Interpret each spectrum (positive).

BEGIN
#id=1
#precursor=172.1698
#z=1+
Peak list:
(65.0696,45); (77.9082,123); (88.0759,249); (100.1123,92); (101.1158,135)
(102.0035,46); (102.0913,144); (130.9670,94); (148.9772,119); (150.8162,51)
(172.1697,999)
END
Ion C10H22NO+, likely [M+H]+ of C10H21NO; structure open. It comes off at 4.4 min.

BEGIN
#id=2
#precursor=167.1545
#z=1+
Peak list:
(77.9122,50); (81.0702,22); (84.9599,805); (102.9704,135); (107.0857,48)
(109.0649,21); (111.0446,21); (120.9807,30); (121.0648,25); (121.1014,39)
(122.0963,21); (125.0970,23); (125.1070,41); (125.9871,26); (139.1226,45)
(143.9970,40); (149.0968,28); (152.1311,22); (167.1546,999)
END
Tentative composition C10H19N2+. The call may need more than this one scan. It comes off at 4.2 min.

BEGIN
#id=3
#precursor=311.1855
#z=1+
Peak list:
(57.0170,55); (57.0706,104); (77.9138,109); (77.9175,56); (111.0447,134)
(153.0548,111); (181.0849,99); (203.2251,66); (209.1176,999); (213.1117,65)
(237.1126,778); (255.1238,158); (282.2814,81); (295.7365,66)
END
Ion C17H27O5+, likely [M+H]+ of C17H26O5; structure open. It comes off at 4.5 min.
Annotated peaks: 255.1238 C13H19O5+ (C4H8 lost) | 237.1126 C13H17O4+ (C4H10O lost) | 213.1117 C11H17O4+ (C6H10O lost) | 209.1176 C12H17O3+ (C5H10O2 lost) | 153.0548 C8H9O3+ (C9H18O2 lost) | 111.0447 C6H7O2+ | 57.0706 C4H9+

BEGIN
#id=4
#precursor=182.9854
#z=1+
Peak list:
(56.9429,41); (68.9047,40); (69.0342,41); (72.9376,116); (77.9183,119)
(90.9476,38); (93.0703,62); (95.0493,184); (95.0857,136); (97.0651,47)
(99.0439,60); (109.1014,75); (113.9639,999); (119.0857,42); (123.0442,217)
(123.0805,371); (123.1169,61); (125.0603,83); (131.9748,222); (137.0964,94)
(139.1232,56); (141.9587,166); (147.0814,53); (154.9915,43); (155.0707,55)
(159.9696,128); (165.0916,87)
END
Likely iron adduct ion: FeC5H7N2O2+. It comes off at 4.8 min.

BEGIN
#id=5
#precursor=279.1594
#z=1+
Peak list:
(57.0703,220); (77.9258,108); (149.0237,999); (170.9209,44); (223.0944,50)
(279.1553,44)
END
Tentatively Diisobutyl phthalate, CC(C)COC(=O)c1ccccc1C(=O)OCC(C)C or a related isomer (C16H22O4, [M+H]+). It comes off at 5.6 min.
Annotated peaks: 149.0237 C8H5O3+ (C8H18O lost) | 57.0703 C4H9+
Chance of each structure for C16H22O4 [M+H]+: Dibutyl phthalate, CCCCOC(=O)c1ccccc1C(=O)OCCCC (30%) | Diisobutyl phthalate, CC(C)COC(=O)c1ccccc1C(=O)OCC(C)C (12%) | MEHP, CCCCC(CC)COC(=O)c1ccccc1C(=O)O (5%) | none of these (53%)

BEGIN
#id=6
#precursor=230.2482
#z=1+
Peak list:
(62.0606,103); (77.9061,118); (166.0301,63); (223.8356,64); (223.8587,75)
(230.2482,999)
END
Ion C14H32NO+, likely [M+H]+ of C14H31NO; structure open. It comes off at 4.3 min.

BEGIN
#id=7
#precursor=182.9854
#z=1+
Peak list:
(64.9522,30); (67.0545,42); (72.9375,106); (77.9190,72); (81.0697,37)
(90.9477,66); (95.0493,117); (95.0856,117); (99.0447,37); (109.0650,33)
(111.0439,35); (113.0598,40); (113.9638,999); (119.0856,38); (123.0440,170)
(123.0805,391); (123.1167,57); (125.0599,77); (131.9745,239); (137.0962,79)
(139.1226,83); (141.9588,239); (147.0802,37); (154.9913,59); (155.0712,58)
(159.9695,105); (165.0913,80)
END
Reads as inorganic or metal-containing ion. This scan alone may not settle the call. It comes off at 5.6 min.

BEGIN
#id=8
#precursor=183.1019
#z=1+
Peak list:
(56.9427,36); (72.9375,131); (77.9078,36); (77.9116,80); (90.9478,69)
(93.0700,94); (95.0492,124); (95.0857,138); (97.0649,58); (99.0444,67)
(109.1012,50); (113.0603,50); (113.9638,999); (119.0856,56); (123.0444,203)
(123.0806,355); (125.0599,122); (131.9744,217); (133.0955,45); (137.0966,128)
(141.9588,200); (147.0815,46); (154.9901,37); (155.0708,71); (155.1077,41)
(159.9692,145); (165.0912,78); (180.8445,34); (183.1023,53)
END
Ion C10H15O3+, likely [M+H]+ of C10H14O3; structure open. Some main peaks are unassigned, so the spectrum may be mixed. It comes off at 4.6 min.

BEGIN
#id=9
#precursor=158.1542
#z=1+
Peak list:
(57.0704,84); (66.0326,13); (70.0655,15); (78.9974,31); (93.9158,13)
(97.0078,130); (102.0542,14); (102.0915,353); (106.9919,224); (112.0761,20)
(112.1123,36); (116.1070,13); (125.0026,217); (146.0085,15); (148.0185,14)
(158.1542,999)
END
Ion C9H20NO+, likely [M+H]+ of C9H19NO; structure open. It comes off at 4.0 min.

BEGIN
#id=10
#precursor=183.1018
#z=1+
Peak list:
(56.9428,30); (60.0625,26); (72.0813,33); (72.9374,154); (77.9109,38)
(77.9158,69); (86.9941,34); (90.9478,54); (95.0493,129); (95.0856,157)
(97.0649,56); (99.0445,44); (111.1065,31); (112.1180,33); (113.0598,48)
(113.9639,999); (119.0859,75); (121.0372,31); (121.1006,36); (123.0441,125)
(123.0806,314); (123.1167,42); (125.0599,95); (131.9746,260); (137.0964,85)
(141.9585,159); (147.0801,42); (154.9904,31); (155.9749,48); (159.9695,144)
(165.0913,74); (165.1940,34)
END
Ion C10H15O3+, likely [M+H]+ of C10H14O3; structure open. Some main peaks are unassigned, so the spectrum may be mixed. It comes off at 5.5 min.

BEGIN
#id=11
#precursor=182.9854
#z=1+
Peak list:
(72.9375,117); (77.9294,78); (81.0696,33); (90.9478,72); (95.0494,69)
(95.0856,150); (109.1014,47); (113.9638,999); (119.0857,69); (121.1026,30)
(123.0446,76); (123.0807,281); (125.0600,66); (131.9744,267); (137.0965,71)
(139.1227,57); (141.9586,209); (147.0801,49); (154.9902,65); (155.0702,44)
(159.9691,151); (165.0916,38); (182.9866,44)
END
Reads as inorganic or metal-containing ion. This scan alone may not settle the call. It comes off at 6.4 min.

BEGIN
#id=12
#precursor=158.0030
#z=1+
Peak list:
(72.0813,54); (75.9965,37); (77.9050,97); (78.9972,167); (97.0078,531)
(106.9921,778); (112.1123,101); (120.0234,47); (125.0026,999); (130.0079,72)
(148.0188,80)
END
Unassigned. It comes off at 3.5 min.

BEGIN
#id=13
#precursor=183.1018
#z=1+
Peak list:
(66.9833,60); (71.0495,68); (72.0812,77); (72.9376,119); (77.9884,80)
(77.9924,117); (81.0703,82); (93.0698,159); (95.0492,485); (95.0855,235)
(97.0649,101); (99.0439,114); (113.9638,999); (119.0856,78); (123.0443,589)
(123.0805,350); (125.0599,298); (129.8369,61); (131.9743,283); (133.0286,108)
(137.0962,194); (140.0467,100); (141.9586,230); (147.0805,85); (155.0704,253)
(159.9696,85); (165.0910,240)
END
Ion C10H15O3+, likely [M+H]+ of C10H14O3; structure open. It comes off at 0.5 min.
Annotated peaks: 165.0910 C10H13O2+ (H2O lost) | 155.0704 C8H11O3+ (C2H4 lost) | 147.0805 C10H11O+ (2 H2O lost) | 140.0467 C7H8O3+• | 137.0962 C9H13O+ (CH2O2 lost) | 125.0599 C7H9O2+ (C3H6O lost) | 123.0805 C8H11O+ (C2H4O2 lost) | 123.0443 C7H7O2+ (C3H8O lost) | 119.0856 C9H11+ (CH2O2 + H2O lost) | 99.0439 C5H7O2+ (C5H8O lost) | 97.0649 C6H9O+ (C4H6O2 lost) | 95.0855 C7H11+ (C3H4O3 lost) | 95.0492 C6H7O+ (C4H8O2 lost) | 93.0698 C7H9+ (C3H6O3 lost) | 81.0703 C6H9+ (C4H6O3 lost) | 71.0495 C4H7O+ (C6H8O2 lost)

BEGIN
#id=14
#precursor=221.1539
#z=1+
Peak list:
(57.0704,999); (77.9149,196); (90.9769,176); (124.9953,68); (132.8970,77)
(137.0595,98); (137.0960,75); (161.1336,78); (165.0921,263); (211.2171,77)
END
Ion C14H21O2+, likely [M+H]+ of C14H20O2; structure open. This scan alone may not settle the call. It comes off at 5.2 min.
Annotated peaks: 165.0921 C10H13O2+ (C4H8 lost) | 161.1336 C12H17+ (C2H4O2 lost) | 137.0960 C9H13O+ (C5H8O lost) | 137.0595 C8H9O2+ (C6H12 lost) | 57.0704 C4H9+ (C10H12O2 lost)
Chance of each structure for C14H20O2 [M+H]+: 5-tert-butyl-2,2-dimethyl-3H-1-benzofuran-7-ol, CC1(C)Cc2cc(C(C)(C)C)cc(O)c2O1 (10%) | 2,2-dimethyl-6-(2-methylpropyl)-3H-1,4-benzodioxine, CC(C)Cc1ccc2c(c1)OCC(C)(C)O2 (5%) | none of these (85%)

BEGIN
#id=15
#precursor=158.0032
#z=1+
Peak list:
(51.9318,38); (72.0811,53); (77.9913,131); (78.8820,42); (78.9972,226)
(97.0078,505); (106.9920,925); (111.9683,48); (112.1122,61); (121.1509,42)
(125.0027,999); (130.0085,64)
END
Not annotated. It comes off at 0.8 min.

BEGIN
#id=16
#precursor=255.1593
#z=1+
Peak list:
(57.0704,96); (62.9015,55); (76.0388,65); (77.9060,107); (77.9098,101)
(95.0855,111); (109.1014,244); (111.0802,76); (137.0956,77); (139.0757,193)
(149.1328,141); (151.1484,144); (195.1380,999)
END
Ion C14H23O4+, likely [M+H]+ of C14H22O4; structure open. It comes off at 4.1 min.
Annotated peaks: 195.1380 C12H19O2+ (C2H4O2 lost) | 151.1484 C11H19+ (C3H4O4 lost) | 149.1328 C11H17+ (C3H6O4 lost) | 139.0757 C8H11O2+ (C6H12O2 lost) | 137.0956 C9H13O+ (C5H10O3 lost) | 111.0802 C7H11O+ (C7H12O3 lost) | 109.1014 C8H13+ (C6H10O4 lost) | 95.0855 C7H11+ (C7H12O4 lost) | 57.0704 C4H9+ (C10H14O4 lost)

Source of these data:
MS platform: Q Exactive
Run type: blank
Title: Pharm vs Control Skin study
